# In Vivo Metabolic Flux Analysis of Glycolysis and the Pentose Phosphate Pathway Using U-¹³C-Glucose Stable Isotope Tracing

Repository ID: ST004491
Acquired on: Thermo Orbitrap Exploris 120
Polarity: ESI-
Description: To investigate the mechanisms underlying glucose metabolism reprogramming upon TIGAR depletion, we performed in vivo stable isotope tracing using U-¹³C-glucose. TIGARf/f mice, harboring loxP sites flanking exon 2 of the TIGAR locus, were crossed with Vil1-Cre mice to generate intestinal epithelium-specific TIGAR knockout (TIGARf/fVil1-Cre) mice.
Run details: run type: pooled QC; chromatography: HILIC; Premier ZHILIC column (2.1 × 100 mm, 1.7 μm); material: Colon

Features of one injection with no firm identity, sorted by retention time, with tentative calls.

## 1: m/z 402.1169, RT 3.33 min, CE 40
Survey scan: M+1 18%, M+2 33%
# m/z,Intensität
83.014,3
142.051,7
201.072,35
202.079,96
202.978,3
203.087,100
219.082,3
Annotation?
Formula candidates: C13H25NO11P- (score 0.20, explains 87%). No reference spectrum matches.

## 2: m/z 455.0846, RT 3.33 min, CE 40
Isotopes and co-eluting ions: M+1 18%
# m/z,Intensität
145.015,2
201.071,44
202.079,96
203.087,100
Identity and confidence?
Formula candidates: C21H19N4O4S2- (score 0.32, explains 93%). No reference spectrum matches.

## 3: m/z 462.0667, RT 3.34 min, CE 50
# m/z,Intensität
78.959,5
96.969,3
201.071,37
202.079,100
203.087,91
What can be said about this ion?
Probably not a sample metabolite as such: copper adduct ion, CuC14H25NO12-. The spectrum may be mixed.

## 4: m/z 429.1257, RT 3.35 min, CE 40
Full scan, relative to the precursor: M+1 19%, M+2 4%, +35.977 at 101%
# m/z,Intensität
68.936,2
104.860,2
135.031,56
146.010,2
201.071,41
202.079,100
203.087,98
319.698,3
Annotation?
Formula candidates: C16H21N4O10- (score 0.89, explains 85%). Top candidate: [M-H]- of C16H22N4O10. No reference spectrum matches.

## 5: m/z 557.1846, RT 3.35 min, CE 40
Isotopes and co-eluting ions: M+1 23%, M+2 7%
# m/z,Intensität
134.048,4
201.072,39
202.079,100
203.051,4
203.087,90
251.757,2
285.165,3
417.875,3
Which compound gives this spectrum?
Formula: undetermined. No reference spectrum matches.

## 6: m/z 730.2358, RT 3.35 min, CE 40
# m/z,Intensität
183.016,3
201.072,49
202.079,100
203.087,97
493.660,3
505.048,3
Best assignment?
Formula: undetermined. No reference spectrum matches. The spectrum may be mixed.

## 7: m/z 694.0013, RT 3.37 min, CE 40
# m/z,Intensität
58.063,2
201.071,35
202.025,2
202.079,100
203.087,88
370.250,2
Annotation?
Formula candidates: C22H16NO25- (score 0.47, explains 85%). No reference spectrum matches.

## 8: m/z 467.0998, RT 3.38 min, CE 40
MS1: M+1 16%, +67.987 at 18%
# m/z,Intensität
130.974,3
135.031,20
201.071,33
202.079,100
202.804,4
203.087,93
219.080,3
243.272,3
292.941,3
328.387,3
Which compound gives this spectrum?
Formula: undetermined. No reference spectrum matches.

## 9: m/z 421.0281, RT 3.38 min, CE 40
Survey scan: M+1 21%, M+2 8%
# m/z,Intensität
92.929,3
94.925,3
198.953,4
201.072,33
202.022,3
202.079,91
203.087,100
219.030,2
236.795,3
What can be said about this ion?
Formula candidates: C23H11ClFO5- (score 0.52, explains 80%); C20H12ClF2O6- (score 0.48, explains 80%). Top candidate: [M-H]- of C23H12ClFO5. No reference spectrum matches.

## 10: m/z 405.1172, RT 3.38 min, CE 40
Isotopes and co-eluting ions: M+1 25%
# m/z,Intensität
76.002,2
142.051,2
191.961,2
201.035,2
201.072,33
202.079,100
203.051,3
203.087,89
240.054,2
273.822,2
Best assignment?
Formula candidates: C19H16F3N4O3- (score 0.46, explains 88%). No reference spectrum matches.

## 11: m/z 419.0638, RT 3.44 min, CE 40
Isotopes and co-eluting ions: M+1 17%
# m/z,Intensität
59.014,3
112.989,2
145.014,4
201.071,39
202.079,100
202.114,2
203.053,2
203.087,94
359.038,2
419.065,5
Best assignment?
Probably not a sample metabolite as such: copper adduct ion, CuC16H22NO8-.

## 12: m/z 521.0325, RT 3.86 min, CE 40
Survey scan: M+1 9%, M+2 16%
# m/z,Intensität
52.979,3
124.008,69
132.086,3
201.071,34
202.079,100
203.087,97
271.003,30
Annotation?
Formula candidates: C21H17N2O10S2- (score 0.12, explains 92%). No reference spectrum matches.

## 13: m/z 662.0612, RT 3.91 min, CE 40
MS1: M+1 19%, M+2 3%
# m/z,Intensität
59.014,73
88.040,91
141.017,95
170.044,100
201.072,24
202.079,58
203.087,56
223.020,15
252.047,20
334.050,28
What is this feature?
Formula: undetermined. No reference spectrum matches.

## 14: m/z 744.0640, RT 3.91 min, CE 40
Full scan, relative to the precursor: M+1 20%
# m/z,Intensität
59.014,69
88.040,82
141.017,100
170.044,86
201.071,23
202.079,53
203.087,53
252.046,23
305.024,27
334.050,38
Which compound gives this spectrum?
Formula: undetermined. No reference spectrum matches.

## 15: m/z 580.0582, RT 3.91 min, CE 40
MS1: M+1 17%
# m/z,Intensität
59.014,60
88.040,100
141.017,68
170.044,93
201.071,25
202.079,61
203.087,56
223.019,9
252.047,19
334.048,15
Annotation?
Formula: undetermined. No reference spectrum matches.

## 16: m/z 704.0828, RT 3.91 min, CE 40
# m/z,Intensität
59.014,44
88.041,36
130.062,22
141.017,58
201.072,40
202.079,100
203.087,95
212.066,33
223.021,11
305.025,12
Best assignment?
Formula: undetermined. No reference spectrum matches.

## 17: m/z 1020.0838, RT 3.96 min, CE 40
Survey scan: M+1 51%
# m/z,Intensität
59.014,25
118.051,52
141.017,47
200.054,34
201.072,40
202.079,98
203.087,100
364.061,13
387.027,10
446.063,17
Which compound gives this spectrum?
Formula: undetermined. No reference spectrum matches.

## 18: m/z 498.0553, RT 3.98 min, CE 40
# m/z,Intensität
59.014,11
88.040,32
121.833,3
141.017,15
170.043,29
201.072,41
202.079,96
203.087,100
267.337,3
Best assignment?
Formula: undetermined. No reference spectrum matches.

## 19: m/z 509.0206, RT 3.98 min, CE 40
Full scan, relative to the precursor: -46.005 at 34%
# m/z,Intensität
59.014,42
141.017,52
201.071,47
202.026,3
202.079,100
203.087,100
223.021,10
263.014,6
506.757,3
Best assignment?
Probably not a sample metabolite as such: copper adduct ion, CuC15H18N4O12-.

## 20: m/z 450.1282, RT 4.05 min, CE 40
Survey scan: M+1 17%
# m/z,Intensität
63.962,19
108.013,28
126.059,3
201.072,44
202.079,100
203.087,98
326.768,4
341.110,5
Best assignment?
Formula candidates: C24H21FN3O3S- (score 0.54, explains 91%). Top candidate: [M-H]- of C24H22FN3O3S. If C24H21FN3O3S-: peaks explained: 341.110 C22H14FN2O-, 108.013 C2H6NO2S-. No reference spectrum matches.

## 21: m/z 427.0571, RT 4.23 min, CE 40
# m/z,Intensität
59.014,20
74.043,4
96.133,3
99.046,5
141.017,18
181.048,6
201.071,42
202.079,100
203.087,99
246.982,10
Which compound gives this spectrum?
Formula: undetermined. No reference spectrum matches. The spectrum may be mixed.

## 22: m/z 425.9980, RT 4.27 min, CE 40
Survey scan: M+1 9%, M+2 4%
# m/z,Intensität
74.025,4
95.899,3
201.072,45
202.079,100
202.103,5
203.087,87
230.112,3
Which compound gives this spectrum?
Formula candidates: C12H14NO12P2- (score 0.09, explains 83%). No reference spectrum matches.

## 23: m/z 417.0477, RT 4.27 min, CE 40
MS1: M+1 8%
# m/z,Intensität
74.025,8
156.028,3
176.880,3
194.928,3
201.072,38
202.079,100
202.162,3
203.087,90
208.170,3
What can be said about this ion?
Formula: undetermined. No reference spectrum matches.

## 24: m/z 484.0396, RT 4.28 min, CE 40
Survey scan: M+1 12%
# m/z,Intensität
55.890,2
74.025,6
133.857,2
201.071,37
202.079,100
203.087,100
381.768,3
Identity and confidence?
Formula candidates: C23H19BrNO6- (score 0.11, explains 86%). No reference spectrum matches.

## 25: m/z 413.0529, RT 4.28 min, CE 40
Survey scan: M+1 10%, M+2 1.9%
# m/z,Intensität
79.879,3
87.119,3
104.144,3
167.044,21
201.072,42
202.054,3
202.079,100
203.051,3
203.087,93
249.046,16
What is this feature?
Formula: undetermined. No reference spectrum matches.

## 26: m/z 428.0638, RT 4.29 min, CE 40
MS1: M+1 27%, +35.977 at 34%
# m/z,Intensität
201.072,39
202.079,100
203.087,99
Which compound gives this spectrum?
Probably not a sample metabolite as such: copper adduct ion, CuC14H23NO10-.

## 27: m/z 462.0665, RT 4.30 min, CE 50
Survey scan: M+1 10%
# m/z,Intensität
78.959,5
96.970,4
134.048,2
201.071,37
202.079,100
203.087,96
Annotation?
Probably not a sample metabolite as such: copper adduct ion, CuC14H25NO12-.

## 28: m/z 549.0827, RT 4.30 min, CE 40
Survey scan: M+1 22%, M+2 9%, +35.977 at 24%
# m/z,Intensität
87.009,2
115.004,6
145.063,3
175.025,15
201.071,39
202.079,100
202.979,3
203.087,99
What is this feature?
Formula candidates: C19H21N2O17- (score 0.09, explains 89%). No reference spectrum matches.

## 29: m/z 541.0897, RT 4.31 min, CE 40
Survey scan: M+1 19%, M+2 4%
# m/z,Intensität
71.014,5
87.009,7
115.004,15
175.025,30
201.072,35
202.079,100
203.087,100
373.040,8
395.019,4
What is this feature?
Formula: undetermined. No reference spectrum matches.

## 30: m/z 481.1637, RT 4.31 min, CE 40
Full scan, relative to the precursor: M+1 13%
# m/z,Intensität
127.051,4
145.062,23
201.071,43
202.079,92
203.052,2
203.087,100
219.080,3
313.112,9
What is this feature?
Formula candidates: C22H29N2O8S- (score 0.16, explains 91%). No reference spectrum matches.

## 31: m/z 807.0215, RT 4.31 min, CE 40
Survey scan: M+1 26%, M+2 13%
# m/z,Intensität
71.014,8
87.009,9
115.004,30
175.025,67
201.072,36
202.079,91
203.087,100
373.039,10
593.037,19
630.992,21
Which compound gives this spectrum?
Precursor loses C6H8O6 to 630.992. Formula: undetermined. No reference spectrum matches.

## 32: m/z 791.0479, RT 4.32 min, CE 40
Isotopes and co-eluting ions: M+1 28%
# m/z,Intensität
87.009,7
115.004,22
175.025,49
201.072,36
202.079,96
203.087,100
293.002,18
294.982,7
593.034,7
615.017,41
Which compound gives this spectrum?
Precursor loses C6H8O6 to 615.017. Formula: undetermined. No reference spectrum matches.

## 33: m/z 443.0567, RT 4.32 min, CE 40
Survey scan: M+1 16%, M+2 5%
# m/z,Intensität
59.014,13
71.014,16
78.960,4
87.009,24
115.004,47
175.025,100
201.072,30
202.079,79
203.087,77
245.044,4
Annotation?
Formula: undetermined. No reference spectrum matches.

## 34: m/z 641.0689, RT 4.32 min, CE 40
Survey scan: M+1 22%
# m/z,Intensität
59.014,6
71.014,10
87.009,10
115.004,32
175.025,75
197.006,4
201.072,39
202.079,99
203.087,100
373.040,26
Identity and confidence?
Formula: undetermined. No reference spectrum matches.
